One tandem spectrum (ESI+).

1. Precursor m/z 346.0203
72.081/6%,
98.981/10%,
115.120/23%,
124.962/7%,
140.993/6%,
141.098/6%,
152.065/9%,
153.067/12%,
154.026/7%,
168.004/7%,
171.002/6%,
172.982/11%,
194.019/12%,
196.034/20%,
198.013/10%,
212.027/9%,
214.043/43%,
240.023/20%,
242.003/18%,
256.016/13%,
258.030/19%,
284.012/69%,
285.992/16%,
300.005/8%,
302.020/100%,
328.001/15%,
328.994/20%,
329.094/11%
Mass differences fit NH3 to 328.994. Low-mass fragments fit 72.081 C4H10N+. Observed at 21 s.

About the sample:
Sample metadata: run type: pooled QC
Study: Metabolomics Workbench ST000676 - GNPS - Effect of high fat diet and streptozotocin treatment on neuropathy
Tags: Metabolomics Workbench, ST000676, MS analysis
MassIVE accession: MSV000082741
